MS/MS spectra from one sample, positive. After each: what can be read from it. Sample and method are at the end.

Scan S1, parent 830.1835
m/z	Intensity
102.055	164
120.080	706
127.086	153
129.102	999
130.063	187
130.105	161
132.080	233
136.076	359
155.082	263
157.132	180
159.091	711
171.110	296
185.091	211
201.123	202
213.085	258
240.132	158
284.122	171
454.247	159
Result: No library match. No formula scored well. Fragments with one fitting formula: 132.080 C9H10N+, 102.055 C4H8NO2+. Retention time: 426 s.

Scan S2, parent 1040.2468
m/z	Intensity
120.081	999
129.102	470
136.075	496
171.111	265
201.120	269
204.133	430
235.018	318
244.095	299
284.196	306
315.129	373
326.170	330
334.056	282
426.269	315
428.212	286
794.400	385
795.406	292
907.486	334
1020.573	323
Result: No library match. No formula scored well. Retention time: 440 s.

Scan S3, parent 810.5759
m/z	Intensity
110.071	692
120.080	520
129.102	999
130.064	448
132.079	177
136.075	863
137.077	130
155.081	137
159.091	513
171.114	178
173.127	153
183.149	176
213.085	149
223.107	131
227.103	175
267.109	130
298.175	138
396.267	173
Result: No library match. No formula scored well. Retention time: 391 s.

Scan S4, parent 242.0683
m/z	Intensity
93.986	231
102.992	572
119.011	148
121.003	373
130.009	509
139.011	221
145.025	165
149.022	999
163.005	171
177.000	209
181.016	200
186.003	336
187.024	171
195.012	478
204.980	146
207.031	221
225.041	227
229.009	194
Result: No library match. No formula scored well. Neutral losses: NH3 to 225.041, H2O + NH3 to 207.031. Retention time: 405 s.

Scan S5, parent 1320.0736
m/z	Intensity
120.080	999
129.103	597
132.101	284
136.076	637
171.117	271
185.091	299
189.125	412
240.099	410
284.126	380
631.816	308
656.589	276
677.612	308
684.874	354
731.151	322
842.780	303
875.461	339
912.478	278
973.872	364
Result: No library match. No formula scored well. Fragments with one fitting formula: 171.117 C13H15+, 136.076 C8H10NO+. Retention time: 401 s.

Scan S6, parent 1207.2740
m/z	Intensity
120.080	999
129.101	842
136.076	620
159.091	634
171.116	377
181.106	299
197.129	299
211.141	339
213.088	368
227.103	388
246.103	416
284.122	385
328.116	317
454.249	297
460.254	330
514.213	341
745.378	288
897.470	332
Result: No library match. No formula scored well. Fragments with one fitting formula: 136.076 C8H10NO+. Retention time: 424 s.

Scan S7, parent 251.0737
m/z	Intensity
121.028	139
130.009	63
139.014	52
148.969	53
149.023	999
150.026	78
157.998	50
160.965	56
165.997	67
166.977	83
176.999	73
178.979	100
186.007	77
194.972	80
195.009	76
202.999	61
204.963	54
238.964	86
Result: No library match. Candidate ion formulas, none certain: C13H15O3S+ 0.12. Retention time: 404 s.

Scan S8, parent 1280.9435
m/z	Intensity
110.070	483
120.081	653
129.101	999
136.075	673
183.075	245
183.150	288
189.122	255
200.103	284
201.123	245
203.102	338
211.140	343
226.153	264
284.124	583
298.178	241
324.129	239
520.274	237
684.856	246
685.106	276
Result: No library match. No formula scored well. Retention time: 399 s.

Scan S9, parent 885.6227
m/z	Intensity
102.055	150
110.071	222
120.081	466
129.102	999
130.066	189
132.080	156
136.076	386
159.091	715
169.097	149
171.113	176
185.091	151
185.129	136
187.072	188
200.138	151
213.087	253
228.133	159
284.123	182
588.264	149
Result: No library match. No formula scored well. Fragments with one fitting formula: 132.080 C9H10N+, 102.055 C4H8NO2+. Retention time: 422 s.

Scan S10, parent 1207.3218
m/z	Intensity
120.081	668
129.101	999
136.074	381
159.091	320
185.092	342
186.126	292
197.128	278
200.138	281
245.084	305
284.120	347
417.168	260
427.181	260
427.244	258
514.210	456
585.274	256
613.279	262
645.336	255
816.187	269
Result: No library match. No formula scored well. Retention time: 423 s.

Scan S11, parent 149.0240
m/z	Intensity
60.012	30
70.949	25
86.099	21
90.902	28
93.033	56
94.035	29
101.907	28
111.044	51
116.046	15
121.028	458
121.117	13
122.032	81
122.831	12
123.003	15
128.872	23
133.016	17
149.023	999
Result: Ion formula probably C8H5O3+. This scan alone may not settle the call. (p = 0.87). Retention time: 403 s.
Assigned peaks: 93.033 C6H5O+; 121.028 C7H5O2+; 149.023 C8H5O3+ precursor

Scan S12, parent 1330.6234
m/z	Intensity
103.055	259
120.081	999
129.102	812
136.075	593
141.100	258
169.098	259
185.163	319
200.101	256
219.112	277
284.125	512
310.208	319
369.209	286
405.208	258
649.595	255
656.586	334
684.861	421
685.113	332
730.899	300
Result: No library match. No formula scored well. Fragments with one fitting formula: 103.055 C8H7+. Retention time: 399 s.

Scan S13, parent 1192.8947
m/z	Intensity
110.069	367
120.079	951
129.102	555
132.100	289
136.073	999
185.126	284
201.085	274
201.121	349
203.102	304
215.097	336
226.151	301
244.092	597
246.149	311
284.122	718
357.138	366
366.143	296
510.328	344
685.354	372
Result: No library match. No formula scored well. Retention time: 414 s.

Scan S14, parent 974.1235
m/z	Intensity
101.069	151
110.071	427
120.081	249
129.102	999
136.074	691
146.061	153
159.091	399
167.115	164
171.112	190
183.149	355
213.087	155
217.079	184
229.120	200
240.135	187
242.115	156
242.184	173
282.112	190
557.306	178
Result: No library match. No formula scored well. Retention time: 393 s.

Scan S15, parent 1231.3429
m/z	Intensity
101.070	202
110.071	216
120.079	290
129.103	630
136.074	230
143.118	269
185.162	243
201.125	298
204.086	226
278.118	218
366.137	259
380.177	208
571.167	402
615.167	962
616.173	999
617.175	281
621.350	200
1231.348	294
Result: Possibly a dimer of the ion at 616.173. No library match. No formula scored well. Fragments with one fitting formula: 143.118 C7H15N2O+, 101.070 C4H9N2O+. Retention time: 439 s.

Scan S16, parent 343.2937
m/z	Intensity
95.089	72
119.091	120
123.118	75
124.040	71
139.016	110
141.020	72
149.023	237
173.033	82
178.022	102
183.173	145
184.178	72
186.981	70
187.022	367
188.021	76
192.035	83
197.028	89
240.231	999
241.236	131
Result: Ion formula probably C19H39N2O3+. Likely class: Carboxylic acids and derivatives. (p = 0.89). Retention time: 414 s.
Assigned peaks: 124.040 C6H6NO2+; 183.173 C12H23O+; 240.231 C15H30NO+

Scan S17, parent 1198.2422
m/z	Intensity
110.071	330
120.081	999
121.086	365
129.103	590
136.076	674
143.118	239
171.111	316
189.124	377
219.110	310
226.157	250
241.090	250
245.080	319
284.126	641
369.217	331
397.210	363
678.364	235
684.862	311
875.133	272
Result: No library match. No formula scored well. Retention time: 401 s.

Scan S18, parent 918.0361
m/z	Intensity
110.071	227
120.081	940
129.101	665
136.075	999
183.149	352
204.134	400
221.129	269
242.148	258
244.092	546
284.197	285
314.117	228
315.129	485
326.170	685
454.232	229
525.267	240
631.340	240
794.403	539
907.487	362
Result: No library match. No formula scored well. Retention time: 442 s.

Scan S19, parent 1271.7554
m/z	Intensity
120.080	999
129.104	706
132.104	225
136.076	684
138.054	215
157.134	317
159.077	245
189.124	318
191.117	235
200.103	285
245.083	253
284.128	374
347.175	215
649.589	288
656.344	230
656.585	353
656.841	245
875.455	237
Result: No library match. No formula scored well. Fragments with one fitting formula: 136.076 C8H10NO+. Retention time: 401 s.

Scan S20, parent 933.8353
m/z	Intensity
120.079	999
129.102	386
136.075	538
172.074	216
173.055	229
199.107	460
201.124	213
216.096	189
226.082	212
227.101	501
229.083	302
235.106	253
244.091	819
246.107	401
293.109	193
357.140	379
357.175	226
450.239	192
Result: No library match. No formula scored well. Retention time: 419 s.

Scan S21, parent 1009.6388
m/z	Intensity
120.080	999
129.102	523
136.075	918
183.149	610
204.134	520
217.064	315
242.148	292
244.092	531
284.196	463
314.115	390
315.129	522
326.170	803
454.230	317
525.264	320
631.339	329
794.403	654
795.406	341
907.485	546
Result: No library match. No formula scored well. Retention time: 442 s.

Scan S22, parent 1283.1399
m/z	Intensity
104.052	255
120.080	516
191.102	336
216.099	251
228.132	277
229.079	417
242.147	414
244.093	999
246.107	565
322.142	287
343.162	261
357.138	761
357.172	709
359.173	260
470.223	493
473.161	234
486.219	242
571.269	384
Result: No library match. No formula scored well. Retention time: 423 s.

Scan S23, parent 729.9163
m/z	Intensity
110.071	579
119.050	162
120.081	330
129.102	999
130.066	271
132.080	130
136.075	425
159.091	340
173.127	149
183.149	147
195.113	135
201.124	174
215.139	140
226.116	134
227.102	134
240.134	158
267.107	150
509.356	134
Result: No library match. No formula scored well. Retention time: 394 s.

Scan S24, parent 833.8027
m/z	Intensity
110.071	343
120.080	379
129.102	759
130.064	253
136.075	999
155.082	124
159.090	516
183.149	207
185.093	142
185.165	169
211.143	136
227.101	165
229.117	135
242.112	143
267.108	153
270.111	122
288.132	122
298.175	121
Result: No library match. No formula scored well. Fragments with one fitting formula: 130.064 C9H8N+. Retention time: 391 s.

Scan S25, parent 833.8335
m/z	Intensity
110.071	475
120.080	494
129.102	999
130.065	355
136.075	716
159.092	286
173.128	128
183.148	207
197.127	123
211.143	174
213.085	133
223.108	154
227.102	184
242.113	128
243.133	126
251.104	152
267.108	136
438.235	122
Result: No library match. No formula scored well. Fragments with one fitting formula: 130.065 C9H8N+. Retention time: 392 s.

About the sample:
Organism or sample type: Homo sapiens
Acquired on: maXis
Material: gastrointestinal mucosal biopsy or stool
Method: aqueous extract, maXis
Data set: Human dataset
Tags: Human, Gastrointestinal tract
